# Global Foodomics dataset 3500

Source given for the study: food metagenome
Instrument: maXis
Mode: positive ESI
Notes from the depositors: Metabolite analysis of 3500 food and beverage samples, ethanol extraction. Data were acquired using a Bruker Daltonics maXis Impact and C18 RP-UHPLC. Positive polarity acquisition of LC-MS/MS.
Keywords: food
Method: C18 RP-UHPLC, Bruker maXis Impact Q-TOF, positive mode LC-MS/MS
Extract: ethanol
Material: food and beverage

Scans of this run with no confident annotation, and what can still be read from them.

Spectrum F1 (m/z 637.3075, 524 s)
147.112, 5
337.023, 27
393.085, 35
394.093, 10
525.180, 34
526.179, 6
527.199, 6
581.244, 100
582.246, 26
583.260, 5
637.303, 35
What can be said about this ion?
Tentative composition C33H51O8P2+. (p = 0.58).
Fragment ions: m/z 337.023 C11H15O8P2+; m/z 393.085 C15H23O8P2+; m/z 394.093 C15H24O8P2+•; m/z 525.180 C25H35O8P2+; m/z 527.199 C25H37O8P2+; m/z 581.244 C29H43O8P2+; m/z 583.260 C29H45O8P2+; m/z 637.303 C33H51O8P2+ (precursor)
Chance of each structure for C33H50O8P2 [M+H]+: CC(C)(C)c1ccc(OP2(=O)OCC3(CO2)COP(=O)(Oc2ccc(C(C)(C)C)cc2C(C)(C)C)OC3)c(C(C)(C)C)c1: 0.47; other: 0.53

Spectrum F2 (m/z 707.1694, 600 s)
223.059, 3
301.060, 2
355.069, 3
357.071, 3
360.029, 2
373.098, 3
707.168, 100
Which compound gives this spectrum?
Reads as siloxane background ion. A better scan would help confirm this. (p = 0.93)

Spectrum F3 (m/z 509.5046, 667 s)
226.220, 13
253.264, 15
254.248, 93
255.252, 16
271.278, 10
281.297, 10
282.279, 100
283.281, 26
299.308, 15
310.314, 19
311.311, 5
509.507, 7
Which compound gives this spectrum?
C32H65N2O2+; most likely C32H64N2O2 as [M+H]+. No structure assigned. A better scan would help confirm this. (p = 0.86).
Fragment ions: m/z 253.264 C16H33N2+; m/z 254.248 C16H32NO+; m/z 282.279 C18H36NO+; m/z 509.507 C32H65N2O2+ (precursor)

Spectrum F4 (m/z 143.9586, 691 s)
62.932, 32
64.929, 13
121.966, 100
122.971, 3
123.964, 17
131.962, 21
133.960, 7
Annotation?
Reads as inorganic or metal-containing ion. (p = 0.80)

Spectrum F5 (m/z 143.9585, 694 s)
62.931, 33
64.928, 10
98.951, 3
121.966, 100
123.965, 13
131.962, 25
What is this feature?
Reads as inorganic or metal-containing ion. (p = 0.80)

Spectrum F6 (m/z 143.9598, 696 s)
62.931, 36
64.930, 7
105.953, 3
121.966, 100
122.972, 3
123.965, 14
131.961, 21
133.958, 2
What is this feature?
Reads as inorganic or metal-containing ion. (p = 0.80)

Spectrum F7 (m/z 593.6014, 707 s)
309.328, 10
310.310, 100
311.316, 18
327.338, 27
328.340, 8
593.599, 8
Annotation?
[M+H]+ of C38H76N2O2; probably CCCCCCCCCCCCCCCCCC(=O)NCCNC(=O)CCCCCCCCCCCCCCCCC or a near isomer. Class: Fatty Acyls. (p = 0.75).
Fragment ions: m/z 309.328 C20H41N2+; m/z 310.310 C20H40NO+; m/z 327.338 C20H43N2O+; m/z 593.599 C38H77N2O2+ (precursor)
Chance of each structure for C38H76N2O2 [M+H]+: CCCCCCCCCCCCCCCCCC(=O)NCCNC(=O)CCCCCCCCCCCCCCCCC: 0.75; other: 0.25

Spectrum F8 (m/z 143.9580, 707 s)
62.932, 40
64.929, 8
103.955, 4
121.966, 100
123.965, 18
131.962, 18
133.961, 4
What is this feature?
Reads as inorganic or metal-containing ion. (p = 0.80)

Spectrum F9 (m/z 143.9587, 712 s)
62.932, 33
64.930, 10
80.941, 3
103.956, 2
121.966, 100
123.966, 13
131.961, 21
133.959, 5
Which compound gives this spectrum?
Reads as inorganic or metal-containing ion. (p = 0.80)

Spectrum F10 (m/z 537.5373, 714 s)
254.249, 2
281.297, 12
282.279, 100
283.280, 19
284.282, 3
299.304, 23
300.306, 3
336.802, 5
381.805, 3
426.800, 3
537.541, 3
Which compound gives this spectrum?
Tentatively N-[2-(hexadecanoylamino)ethyl]hexadecanamide, CCCCCCCCCCCCCCCC(=O)NCCNC(=O)CCCCCCCCCCCCCCC or a related isomer (C34H68N2O2, [M+H]+). A better scan would help confirm this. (p = 0.61).
Fragment ions: m/z 282.279 C18H36NO+; m/z 537.541 C34H69N2O2+ (precursor)
Chance of each structure for C34H68N2O2 [M+H]+: N-[2-(hexadecanoylamino)ethyl]hexadecanamide, CCCCCCCCCCCCCCCC(=O)NCCNC(=O)CCCCCCCCCCCCCCC: 0.61; other: 0.39

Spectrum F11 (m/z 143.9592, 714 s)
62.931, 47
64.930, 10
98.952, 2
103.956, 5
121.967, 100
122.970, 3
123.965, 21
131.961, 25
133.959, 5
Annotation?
Reads as inorganic or metal-containing ion. (p = 0.80)

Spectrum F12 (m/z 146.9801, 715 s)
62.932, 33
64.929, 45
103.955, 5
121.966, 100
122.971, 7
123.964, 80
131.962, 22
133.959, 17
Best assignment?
Reads as inorganic or metal-containing ion. (p = 0.80)

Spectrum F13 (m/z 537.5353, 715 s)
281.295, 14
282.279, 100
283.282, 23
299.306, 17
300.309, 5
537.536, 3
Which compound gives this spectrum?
Tentatively N-[2-(hexadecanoylamino)ethyl]hexadecanamide, CCCCCCCCCCCCCCCC(=O)NCCNC(=O)CCCCCCCCCCCCCCC or a related isomer (C34H68N2O2, [M+H]+). Class: Fatty Acyls. (p = 0.68).
Fragment ions: m/z 281.295 C18H37N2+; m/z 282.279 C18H36NO+; m/z 299.306 C18H39N2O+; m/z 537.536 C34H69N2O2+ (precursor)
Chance of each structure for C34H68N2O2 [M+H]+: N-[2-(hexadecanoylamino)ethyl]hexadecanamide, CCCCCCCCCCCCCCCC(=O)NCCNC(=O)CCCCCCCCCCCCCCC: 0.68; other: 0.32

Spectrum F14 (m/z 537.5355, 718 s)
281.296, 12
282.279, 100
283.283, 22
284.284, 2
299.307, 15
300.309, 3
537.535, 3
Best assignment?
Tentatively N-[2-(hexadecanoylamino)ethyl]hexadecanamide, CCCCCCCCCCCCCCCC(=O)NCCNC(=O)CCCCCCCCCCCCCCC or a related isomer (C34H68N2O2, [M+H]+). Class: Fatty Acyls. (p = 0.68).
Fragment ions: m/z 281.296 C18H37N2+; m/z 282.279 C18H36NO+; m/z 299.307 C18H39N2O+; m/z 537.535 C34H69N2O2+ (precursor)
Chance of each structure for C34H68N2O2 [M+H]+: N-[2-(hexadecanoylamino)ethyl]hexadecanamide, CCCCCCCCCCCCCCCC(=O)NCCNC(=O)CCCCCCCCCCCCCCC: 0.68; other: 0.32

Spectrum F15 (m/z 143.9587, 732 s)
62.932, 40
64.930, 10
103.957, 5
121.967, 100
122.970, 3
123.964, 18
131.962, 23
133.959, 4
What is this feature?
Reads as inorganic or metal-containing ion. (p = 0.80)

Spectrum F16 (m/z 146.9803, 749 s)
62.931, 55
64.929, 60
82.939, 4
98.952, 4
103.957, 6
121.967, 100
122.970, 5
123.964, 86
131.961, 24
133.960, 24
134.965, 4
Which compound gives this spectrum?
Reads as inorganic or metal-containing ion. (p = 0.80)
